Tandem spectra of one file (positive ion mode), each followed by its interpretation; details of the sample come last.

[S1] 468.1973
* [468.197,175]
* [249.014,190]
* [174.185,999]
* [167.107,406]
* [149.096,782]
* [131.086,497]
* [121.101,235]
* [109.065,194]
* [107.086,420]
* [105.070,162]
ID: Small ions: 174.185 C10H24NO+, 167.107 C10H15O2+, 149.096 C10H13O+, 131.086 C10H11+, 121.101 C9H13+, 109.065 C7H9O+, 107.086 C8H11+, 105.070 C8H9+. Ranked ion formulas (unconfirmed): C21H30N3O9+, score 0.13. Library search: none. It comes off at 467 s.

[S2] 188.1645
* [188.165,999] [C10H22NO2+ precursor]
* [170.118,16]
* [132.102,226] [C6H14NO2+ loss of C4H8]
* [130.159,109] [C8H20N+ loss of C2H2O2]
* [128.143,73] [C8H18N+ loss of C2H4O2]
* [114.091,33] [C6H12NO+ loss of C4H10O]
* [100.112,16] [C6H14N+ loss of C4H8O2]
* [89.042,248]
* [86.097,109] [C5H12N+]
* [76.040,18] [C2H6NO2+]
ID: The ion is C10H22NO2+. Likely class: Carboxylic acids and derivatives. Confidence 1.00. It comes off at 469 s.

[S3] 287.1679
* [287.167,313] [C15H27O3S+ precursor]
* [269.157,999] [C15H25O2S+ loss of H2O]
* [251.146,199] [C15H23OS+ loss of 2 H2O]
* [219.175,382] [C15H23O+ loss of H4O2S]
* [201.164,383] [C15H21+ loss of H6O3S]
* [175.148,217] [C13H19+]
* [173.133,284] [C13H17+]
* [149.133,234] [C11H17+]
* [147.117,743] [C11H15+]
* [107.086,170] [C8H11+]
ID: Ion formula probably C15H27O3S+. This ion alone may not settle the call. Confidence 0.87. It comes off at 469 s.

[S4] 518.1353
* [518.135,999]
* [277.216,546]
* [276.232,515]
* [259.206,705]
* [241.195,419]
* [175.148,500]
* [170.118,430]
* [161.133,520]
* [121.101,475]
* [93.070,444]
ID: Small ions: 170.118 C9H16NO2+, 161.133 C12H17+, 121.101 C9H13+, 93.070 C7H9+. Formula: undetermined. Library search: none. It comes off at 473 s.

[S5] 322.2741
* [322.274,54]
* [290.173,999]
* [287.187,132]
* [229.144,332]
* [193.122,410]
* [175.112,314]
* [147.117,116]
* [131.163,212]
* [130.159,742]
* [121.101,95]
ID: Ion C20H36NO2+, likely [M+H]+ of C20H35NO2; structure open. It comes off at 475 s.

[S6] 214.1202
* [214.121,999] [C12H17NNaO+ precursor]
* [179.143,51]
* [161.133,96] [C12H17+ loss of NNaO]
* [119.085,64] [C9H11+ loss of C3H6NNaO]
* [109.101,113] [C8H13+]
* [100.112,69] [C6H14N+]
* [95.086,216] [C7H11+]
* [85.101,72] [C6H13+]
* [83.086,63] [C6H11+]
* [81.070,117] [C6H9+]
ID: Ion formula probably C12H17NNaO+. This scan alone may not settle the call. Confidence 0.79. It comes off at 477 s.

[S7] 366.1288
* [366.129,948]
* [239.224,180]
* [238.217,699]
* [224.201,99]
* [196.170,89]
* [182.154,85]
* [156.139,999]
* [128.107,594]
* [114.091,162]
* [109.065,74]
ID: Small ions: 156.139 C9H18NO+, 128.107 C7H14NO+, 114.091 C6H12NO+, 109.065 C7H9O+. Formula: undetermined. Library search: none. It comes off at 478 s.

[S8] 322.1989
* [322.199,680] [C16H29NNaO4+ precursor]
* [290.173,999] [C15H25NNaO3+ loss of CH4O]
* [229.144,63] [C12H21O4+ loss of C4H8NNa]
* [193.122,21]
* [131.163,65]
* [130.159,123] [C8H20N+]
ID: Ion formula probably C16H29NNaO4+. Confidence 0.55. It comes off at 478 s.

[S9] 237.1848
* [237.185,408] [C15H25O2+ precursor]
* [219.174,294] [C15H23O+ loss of H2O]
* [192.138,999]
* [165.128,285] [C11H17O+ loss of C4H8O]
* [151.112,130] [C10H15O+ loss of C5H10O]
* [147.117,235] [C11H15+ loss of C4H10O2]
* [123.117,275] [C9H15+]
* [121.101,194] [C9H13+]
* [119.049,316] [C8H7O+]
* [107.086,138] [C8H11+]
ID: Ion C15H25O2+, likely [M+H]+ of C15H24O2; structure open. Confidence 0.86. It comes off at 479 s.

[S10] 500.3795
* [483.353,78] [C24H51O9+ loss of NH3]
* [291.217,53]
* [233.175,217] [C12H25O4+]
* [175.133,466] [C9H19O3+]
* [157.122,30]
* [117.091,999] [C6H13O2+]
* [115.076,225] [C6H11O2+]
* [101.096,50] [C6H13O+]
* [99.081,69] [C6H11O+]
* [97.065,45] [C6H9O+]
ID: Likely PPG (8), CC(O)COC(C)COC(C)COC(C)COC(C)COC(C)COC(C)COC(C)CO (C24H50O9, [M+NH4]+). Likely class: Organooxygen compounds. Confidence 0.76. It comes off at 482 s.
Candidates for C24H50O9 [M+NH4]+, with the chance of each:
  PPG (8), CC(O)COC(C)COC(C)COC(C)COC(C)COC(C)COC(C)COC(C)CO (76%)
  OCCCOCCCOCCCOCCCOCCCOCCCOCCCOCCCO (5%)
  CC(O)COC(C)COC(C)COC(C)COCC(C)OCC(C)OCC(C)OCC(C)O (4%)
  none of these (15%)

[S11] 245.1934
* [245.193,999] [C14H29OS+ precursor]
* [227.106,71]
* [183.175,605] [C12H23O+ loss of C2H6S]
* [155.143,166] [C10H19O+ loss of C4H10S]
* [109.101,84] [C8H13+]
* [97.101,76] [C7H13+]
* [95.086,416] [C7H11+]
* [85.101,201] [C6H13+]
* [83.086,91] [C6H11+]
* [81.070,297] [C6H9+]
ID: Ion formula probably C14H29OS+. Confidence 0.56. It comes off at 482 s.
Candidates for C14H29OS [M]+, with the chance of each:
  CCCCCCCCCC(=O)CC[S+](C)C (in silico) (16%)
  none of these (84%)

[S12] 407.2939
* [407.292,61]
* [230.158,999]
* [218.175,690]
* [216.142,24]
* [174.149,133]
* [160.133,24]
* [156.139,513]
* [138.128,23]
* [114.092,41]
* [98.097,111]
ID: Ranked ion formulas (unconfirmed): C20H43N2O4S+, score 0.89. Assuming C20H43N2O4S+: main product ions: 230.158 C12H24NOS+, 218.175 C11H24NO3+, 174.149 C9H20NO2+, 156.139 C9H18NO+, 114.092 C6H12NO+, 98.097 C6H12N+. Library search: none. It comes off at 483 s.

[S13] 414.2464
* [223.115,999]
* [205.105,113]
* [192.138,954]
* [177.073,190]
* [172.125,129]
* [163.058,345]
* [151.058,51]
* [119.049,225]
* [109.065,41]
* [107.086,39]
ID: Ranked ion formulas (unconfirmed): C25H36NO2S+, score 0.90. If right, neutral C25H35NO2S, [M+H]+. Assuming C25H36NO2S+: assigned ions: 223.115 C13H19OS+, 205.105 C13H17S+, 192.138 C12H18NO+, 177.073 C11H13S+, 163.058 C10H11S+, 151.058 C9H11S+, 119.049 C8H7O+, 109.065 C7H9O+. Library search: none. It comes off at 484 s.

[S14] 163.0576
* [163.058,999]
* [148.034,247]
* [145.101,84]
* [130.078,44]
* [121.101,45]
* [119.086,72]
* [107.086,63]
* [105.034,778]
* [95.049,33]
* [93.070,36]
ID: Formula: undetermined. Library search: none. It comes off at 484 s.

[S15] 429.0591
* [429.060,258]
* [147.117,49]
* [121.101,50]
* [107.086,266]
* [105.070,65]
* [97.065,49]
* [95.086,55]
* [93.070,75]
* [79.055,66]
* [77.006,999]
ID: Small ions: 121.101 C9H13+, 107.086 C8H11+, 105.070 C8H9+, 95.086 C7H11+, 93.070 C7H9+, 79.055 C6H7+. Ranked ion formulas (unconfirmed): C16H22BrN4O3S+, score 0.10. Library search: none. It comes off at 485 s.

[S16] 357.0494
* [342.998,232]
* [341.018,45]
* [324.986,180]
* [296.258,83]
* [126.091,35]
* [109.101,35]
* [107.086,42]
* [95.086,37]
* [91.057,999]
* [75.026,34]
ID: Ranked ion formulas (unconfirmed): C15H18ClN2O2S2+, score 0.20. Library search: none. It comes off at 485 s.

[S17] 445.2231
* [269.156,55]
* [223.115,999] [C13H19OS+]
* [205.105,100] [C13H17S+]
* [177.074,164] [C11H13S+]
* [174.150,58]
* [172.125,112] [C13H16+•]
* [163.058,296] [C10H11S+]
* [109.065,61] [C7H9O+]
* [107.086,65] [C8H11+]
* [95.085,56] [C7H11+]
ID: Ion formula probably C26H37O2S2+. Confidence 0.51. It comes off at 486 s.

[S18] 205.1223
* [205.121,999] [C13H17O2+ precursor]
* [187.148,181]
* [187.112,147] [C13H15O+ loss of H2O]
* [177.127,177] [C12H17O+ loss of CO]
* [177.074,378]
* [163.112,193] [C11H15O+ loss of C2H2O]
* [163.057,210]
* [159.117,264] [C12H15+ loss of CH2O2]
* [147.117,241] [C11H15+ loss of C2H2O2]
* [145.101,193] [C11H13+ loss of C2H4O2]
ID: The ion is C13H17O2+. Confidence 1.00. It comes off at 487 s.

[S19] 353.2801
* [353.277,404] [C20H37N2O3+ precursor]
* [335.204,433]
* [318.243,677] [C20H32NO2+ loss of H2O + NH3]
* [301.217,999]
* [300.233,419] [C20H30NO+ loss of 2 H2O + NH3]
* [121.101,313] [C9H13+]
* [107.085,483] [C8H11+]
* [95.086,345] [C7H11+]
* [93.070,339] [C7H9+]
* [81.070,430] [C6H9+]
ID: Ion formula probably C20H37N2O3+. This ion alone may not settle the call. Confidence 0.59. It comes off at 487 s.

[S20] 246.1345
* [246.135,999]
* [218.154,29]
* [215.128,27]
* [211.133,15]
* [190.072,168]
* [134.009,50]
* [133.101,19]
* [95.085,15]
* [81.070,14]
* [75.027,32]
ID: Losses from the precursor: C4H8 to 190.072. Small ions: 95.085 C7H11+, 81.070 C6H9+. Ranked ion formulas (unconfirmed): C12H24NS2+, score 0.08. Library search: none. It comes off at 488 s.

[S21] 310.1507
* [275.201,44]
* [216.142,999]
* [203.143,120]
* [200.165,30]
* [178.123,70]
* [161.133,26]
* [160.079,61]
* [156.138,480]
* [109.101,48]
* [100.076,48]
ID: Ranked ion formulas (unconfirmed): C13H28NO3S2+, score 0.08. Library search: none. It comes off at 490 s.

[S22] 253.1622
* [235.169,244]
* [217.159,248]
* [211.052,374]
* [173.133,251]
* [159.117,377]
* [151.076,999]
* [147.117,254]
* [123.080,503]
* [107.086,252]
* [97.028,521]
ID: Small ions: 147.117 C11H15+, 123.080 C8H11O+, 107.086 C8H11+. Formula: undetermined. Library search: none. It comes off at 491 s.

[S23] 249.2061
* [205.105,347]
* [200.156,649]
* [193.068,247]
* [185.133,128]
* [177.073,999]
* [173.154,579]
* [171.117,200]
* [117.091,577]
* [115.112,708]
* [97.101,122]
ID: Ion C13H29O4+, likely [M+H]+ of C13H28O4; structure open. Much of the strong signal is not assigned to this ion. It comes off at 494 s.

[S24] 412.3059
* [412.307,263] [C23H42NO5+ precursor]
* [380.241,38]
* [348.215,44]
* [236.186,999] [C11H26NO4+]
* [218.175,76] [C11H24NO3+]
* [177.128,651] [C12H17O+]
* [174.149,276] [C9H20NO2+]
* [156.138,108] [C9H18NO+]
* [137.096,40] [C9H13O+]
* [98.096,48] [C6H12N+]
ID: Ion C23H42NO5+, likely [M+H]+ of C23H41NO5; structure open. Confidence 0.74. It comes off at 494 s.

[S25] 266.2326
* [249.206,626] [C13H29O4+ loss of NH3]
* [249.152,29]
* [231.138,27]
* [173.154,999] [C10H21O2+ loss of C3H11NO2]
* [135.102,20]
* [117.091,364] [C6H13O2+]
* [115.112,790] [C7H15O+]
* [101.096,39]
* [99.081,25]
* [97.101,81] [C7H13+]
ID: Likely Tri(propylene glycol) butyl ether, CCCCOCC(C)OCC(C)OCC(C)O (C13H28O4, [M+NH4]+). Likely class: Organooxygen compounds. Confidence 0.71. It comes off at 495 s.
Candidates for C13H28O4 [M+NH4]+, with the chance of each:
  Tri(propylene glycol) butyl ether, CCCCOCC(C)OCC(C)OCC(C)O (71%)
  3-[3-(3-butoxypropoxy)propoxy]propan-1-ol, CCCCOCCCOCCCOCCCO (8%)
  none of these (21%)

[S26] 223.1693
* [223.169,189] [C14H23O2+ precursor]
* [205.159,541] [C14H21O+ loss of H2O]
* [205.122,239]
* [187.148,214] [C14H19+ loss of 2 H2O]
* [177.073,417]
* [172.125,282] [C13H16+•]
* [163.148,999] [C12H19+ loss of C2H4O2]
* [163.058,652]
* [135.080,277] [C9H11O+ loss of C5H12O]
* [107.086,278] [C8H11+]
ID: Ion C14H23O2+, likely [M+H]+ of C14H22O2; structure open. Confidence 0.87. It comes off at 495 s.

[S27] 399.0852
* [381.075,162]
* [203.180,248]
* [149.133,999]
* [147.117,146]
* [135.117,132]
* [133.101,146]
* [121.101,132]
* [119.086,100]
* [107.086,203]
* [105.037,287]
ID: Losses from the precursor: H2O to 381.075. Small ions: 149.133 C11H17+, 147.117 C11H15+, 135.117 C10H15+, 133.101 C10H13+, 121.101 C9H13+, 119.086 C9H11+, 107.086 C8H11+. Ranked ion formulas (unconfirmed): C16H19N2O8S+, score 0.17. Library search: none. It comes off at 498 s.

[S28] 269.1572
* [269.156,615] [C15H25O2S+ precursor]
* [251.145,329]
* [202.172,228] [C15H22+•]
* [201.164,999] [C15H21+ loss of H4O2S]
* [173.133,514] [C13H17+ loss of C2H8O2S]
* [159.117,336] [C12H15+]
* [147.117,439] [C11H15+]
* [145.101,215] [C11H13+]
* [133.101,187] [C10H13+]
* [107.086,235] [C8H11+]
ID: Ion formula probably C15H25O2S+. Confidence 0.88. It comes off at 498 s.

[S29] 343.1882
* [343.189,260] [C14H32O7P+ precursor]
* [325.213,303]
* [311.197,306]
* [243.099,999] [C8H20O6P+]
* [199.073,260] [C6H16O5P+]
* [143.010,773] [C2H8O5P+]
* [125.000,296] [C2H6O4P+]
* [101.096,376] [C6H13O+]
* [98.984,820] [H4O4P+]
* [83.086,439] [C6H11+]
ID: [M+H]+ of C14H31O7P; a weak lead is bis(2-butoxyethyl) 2-hydroxyethyl phosphate, CCCCOCCOP(=O)(OCCO)OCCOCCCC or something close to it. Confidence 0.51. It comes off at 500 s.
Candidates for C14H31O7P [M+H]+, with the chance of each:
  bis(2-butoxyethyl) 2-hydroxyethyl phosphate, CCCCOCCOP(=O)(OCCO)OCCOCCCC (27%)
  none of these (73%)

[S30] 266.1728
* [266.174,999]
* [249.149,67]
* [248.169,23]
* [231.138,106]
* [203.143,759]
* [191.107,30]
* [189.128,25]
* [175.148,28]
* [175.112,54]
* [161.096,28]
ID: The ion is C13H25NNaO3+. This ion alone may not settle the call. It comes off at 503 s.

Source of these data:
Source given for the study: environmental samples
MS platform: Q Exactive
Preparation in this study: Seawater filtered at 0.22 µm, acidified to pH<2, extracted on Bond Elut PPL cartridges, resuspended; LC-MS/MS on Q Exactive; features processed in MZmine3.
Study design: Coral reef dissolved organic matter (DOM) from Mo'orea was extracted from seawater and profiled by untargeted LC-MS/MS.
Setting: coral reef, Mo'orea
Material: seawater DOM (PPL extract)
Method: Q Exactive LC-MS/MS, PPL extract
Dataset: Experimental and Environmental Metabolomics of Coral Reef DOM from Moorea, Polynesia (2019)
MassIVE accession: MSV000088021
